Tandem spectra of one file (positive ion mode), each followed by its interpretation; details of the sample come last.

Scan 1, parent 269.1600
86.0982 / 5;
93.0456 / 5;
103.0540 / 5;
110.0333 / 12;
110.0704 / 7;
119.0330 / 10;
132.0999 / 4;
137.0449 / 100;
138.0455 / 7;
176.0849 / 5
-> Small ions: 110.0333 C4H4N3O+. Retention 26 s.

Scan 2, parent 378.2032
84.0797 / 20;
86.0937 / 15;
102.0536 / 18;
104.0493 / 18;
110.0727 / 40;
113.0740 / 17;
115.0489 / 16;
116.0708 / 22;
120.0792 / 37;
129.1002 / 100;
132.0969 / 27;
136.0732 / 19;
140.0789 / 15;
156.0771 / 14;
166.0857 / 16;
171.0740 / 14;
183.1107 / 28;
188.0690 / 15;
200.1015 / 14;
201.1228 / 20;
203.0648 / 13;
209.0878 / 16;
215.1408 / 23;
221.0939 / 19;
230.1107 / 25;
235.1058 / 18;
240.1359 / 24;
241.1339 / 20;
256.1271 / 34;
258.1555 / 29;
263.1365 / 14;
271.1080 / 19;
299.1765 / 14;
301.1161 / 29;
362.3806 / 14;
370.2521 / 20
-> Small ions: 116.0708 C5H10NO2+, 115.0489 C4H7N2O2+, 104.0493 C7H6N+, 102.0536 C4H8NO2+, 84.0797 C5H10N+. Possible markers: 84.0797 (lysine or pipecolate immonium). Retention 180 s.

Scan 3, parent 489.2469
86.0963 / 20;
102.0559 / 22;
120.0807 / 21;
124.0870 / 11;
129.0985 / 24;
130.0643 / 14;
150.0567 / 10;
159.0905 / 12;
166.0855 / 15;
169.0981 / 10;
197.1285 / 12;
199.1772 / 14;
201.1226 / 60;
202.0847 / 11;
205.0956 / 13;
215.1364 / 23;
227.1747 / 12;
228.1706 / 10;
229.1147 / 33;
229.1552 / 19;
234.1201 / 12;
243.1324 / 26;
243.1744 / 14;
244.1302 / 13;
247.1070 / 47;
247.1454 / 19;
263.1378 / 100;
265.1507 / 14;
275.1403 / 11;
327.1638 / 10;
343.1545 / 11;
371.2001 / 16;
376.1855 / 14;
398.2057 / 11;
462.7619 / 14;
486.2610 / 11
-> Small ions: 159.0905 C10H11N2+, 130.0643 C9H8N+, 120.0807 C8H10N+, 86.0963 C5H12N+. Possible markers: 120.0807 (phenylalanine immonium), 86.0963 (leucine or isoleucine immonium). Retention 226 s.

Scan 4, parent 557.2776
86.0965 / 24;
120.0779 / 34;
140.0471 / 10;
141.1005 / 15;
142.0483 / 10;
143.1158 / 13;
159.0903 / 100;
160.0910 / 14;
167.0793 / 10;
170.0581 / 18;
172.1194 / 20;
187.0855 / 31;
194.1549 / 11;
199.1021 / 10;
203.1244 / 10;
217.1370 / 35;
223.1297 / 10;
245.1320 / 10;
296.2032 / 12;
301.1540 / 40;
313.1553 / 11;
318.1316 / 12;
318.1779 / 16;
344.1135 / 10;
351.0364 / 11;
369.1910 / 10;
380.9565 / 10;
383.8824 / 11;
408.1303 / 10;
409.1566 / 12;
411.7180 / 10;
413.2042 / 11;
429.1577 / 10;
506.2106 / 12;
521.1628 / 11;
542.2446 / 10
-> Small ions: 159.0903 C10H11N2+, 142.0483 C6H8NO3+, 86.0965 C5H12N+. Possible markers: 159.0903 (tryptophan immonium), 86.0965 (leucine or isoleucine immonium). Retention 274 s.

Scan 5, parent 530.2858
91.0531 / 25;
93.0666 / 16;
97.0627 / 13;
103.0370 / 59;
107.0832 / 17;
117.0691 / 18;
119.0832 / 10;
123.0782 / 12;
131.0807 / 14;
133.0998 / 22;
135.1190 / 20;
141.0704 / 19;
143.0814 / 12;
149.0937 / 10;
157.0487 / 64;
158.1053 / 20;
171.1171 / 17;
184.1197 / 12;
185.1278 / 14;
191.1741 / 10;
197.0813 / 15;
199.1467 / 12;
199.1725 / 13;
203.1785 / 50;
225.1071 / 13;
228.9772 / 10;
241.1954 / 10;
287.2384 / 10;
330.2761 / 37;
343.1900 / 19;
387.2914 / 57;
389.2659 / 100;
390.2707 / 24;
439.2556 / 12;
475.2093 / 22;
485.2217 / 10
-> Tentative composition C26H45NO8P+. Retention 404 s.
Peak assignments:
91.0531 C7H7+
117.0691 C9H9+
133.0998 C10H13+
157.0487 C7H9O4+
199.1467 C15H19+
203.1785 C15H23+
228.9772 C7H4NO6P+•
330.2761 C22H36NO+
343.1900 C17H30NO4P+•
389.2659 C24H37O4+ (C2H8NO4P lost)
439.2556 C24H40O5P+ (C2H5NO3 lost)

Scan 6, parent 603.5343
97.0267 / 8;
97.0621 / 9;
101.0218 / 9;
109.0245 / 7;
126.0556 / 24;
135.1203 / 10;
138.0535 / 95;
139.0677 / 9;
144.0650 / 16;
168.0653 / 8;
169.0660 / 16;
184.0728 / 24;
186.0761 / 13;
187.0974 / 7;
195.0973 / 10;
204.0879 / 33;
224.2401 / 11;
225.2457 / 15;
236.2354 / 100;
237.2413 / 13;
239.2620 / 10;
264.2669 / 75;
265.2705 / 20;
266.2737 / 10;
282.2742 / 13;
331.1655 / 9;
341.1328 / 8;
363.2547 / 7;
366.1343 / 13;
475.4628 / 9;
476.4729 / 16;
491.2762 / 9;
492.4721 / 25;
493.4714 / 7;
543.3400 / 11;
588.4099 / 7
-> Small ions: 168.0653 C8H10NO3+, 144.0650 C6H10NO3+. Retention 540 s.

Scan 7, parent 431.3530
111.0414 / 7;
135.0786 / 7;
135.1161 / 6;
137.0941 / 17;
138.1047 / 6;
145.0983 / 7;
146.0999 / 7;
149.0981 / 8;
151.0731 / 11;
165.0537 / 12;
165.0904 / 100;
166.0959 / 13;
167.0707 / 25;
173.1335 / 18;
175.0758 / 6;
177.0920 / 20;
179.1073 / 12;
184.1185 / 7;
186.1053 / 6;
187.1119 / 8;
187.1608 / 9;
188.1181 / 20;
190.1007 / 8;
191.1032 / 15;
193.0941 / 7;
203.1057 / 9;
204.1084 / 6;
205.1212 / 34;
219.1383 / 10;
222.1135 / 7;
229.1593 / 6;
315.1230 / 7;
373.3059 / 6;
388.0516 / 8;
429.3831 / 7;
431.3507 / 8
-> Small ions: 135.1161 C10H15+. Ranked ion formulas (unconfirmed): C28H47O3+, score 0.15. Retention 680 s.

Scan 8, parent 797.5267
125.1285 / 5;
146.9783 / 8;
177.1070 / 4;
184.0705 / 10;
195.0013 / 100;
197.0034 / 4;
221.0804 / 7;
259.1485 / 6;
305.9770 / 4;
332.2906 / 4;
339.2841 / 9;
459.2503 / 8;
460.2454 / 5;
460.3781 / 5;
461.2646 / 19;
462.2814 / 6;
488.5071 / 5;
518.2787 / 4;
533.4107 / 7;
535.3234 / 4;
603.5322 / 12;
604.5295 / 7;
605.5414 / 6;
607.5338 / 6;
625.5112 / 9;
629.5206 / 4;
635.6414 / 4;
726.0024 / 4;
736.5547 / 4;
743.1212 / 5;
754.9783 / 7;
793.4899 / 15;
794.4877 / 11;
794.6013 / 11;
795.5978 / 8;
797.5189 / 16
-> C42H79NaO10P+; most likely C42H79O10P as [M+Na]+. No structure assigned. Class: Glycerophospholipids. Retention 692 s.
Peak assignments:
195.0013 C3H9NaO6P+
221.0804 C12H13O4+
259.1485 C11H24NaO5+
339.2841 C19H40NaO3+
459.2503 C23H40O7P+
461.2646 C23H42O7P+
533.4107 C33H58O3P+
797.5189 precursor

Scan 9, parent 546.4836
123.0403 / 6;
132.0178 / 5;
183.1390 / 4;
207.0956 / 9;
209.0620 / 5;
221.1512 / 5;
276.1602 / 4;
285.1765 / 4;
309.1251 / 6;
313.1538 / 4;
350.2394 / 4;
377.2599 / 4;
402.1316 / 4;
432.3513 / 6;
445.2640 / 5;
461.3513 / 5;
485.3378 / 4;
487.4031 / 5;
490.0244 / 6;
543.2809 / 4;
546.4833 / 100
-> The ion is C33H65NNaO3+. Another ion of the same compound would help confirm this. Retention 714 s.

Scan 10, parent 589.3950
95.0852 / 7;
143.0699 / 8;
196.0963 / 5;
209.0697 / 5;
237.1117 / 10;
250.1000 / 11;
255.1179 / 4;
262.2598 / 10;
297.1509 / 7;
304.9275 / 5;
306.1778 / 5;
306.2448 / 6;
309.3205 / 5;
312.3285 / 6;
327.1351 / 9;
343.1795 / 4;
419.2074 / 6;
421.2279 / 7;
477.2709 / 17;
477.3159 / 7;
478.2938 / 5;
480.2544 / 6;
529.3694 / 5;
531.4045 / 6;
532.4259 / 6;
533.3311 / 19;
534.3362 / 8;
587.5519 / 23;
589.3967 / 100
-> Tentative composition C33H57N4OS2+. Retention 771 s.
Peak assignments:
95.0852 C7H11+
209.0697 C13H9N2O+
237.1117 C14H13N4+
250.1000 C12H16N3OS+
255.1179 C17H19S+
343.1795 C20H27N2OS+
477.2709 C25H41N4OS2+ (C8H16 lost)
477.3159 C29H49OS2+ (C4H8N4 lost)
531.4045 C31H55N4OS+ (C2H2S lost)
533.3311 C29H49N4OS2+ (C4H8 lost)
589.3967 precursor

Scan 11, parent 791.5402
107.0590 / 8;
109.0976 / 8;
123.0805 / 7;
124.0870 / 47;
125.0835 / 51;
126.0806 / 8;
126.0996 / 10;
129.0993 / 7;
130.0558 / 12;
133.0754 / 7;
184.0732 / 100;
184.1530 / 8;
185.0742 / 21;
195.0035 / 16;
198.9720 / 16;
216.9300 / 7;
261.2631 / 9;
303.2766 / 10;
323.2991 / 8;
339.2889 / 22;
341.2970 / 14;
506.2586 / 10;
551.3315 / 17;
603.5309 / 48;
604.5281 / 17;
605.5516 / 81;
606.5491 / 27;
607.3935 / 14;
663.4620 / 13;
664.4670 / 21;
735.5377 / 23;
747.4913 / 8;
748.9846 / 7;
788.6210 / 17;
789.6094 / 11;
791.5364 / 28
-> Small ions: 133.0754 C8H9N2+, 123.0805 C8H11O+. Retention 788 s.

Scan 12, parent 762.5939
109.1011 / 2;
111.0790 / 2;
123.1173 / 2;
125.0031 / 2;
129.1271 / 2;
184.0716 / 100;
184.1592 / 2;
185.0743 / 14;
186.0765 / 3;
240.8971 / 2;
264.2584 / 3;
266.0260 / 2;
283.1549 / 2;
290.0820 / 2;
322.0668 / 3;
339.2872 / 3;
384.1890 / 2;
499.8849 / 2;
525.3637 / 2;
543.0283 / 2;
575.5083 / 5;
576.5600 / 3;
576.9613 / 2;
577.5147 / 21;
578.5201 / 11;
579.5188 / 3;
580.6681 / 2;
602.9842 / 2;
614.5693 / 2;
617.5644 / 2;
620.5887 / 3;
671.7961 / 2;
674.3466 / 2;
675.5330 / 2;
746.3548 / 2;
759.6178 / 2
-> A weak lead: PC 34:0, C42H84NO8P, [M+H]+. A better scan would help confirm this. Retention 799 s.
Peak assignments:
184.0716 C5H15NO4P+
577.5147 C37H69O4+ (C5H16NO4P lost)
578.5201 C33H73NO4P+ (C9H12O4 lost)

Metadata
Source: Homo sapiens
MS platform: maXis
Study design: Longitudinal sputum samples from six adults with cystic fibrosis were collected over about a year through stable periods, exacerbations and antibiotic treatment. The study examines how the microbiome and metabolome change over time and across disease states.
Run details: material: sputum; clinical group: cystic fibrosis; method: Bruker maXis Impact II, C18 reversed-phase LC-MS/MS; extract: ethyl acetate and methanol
Title: Longitudinal CF Sputum Samples
Repository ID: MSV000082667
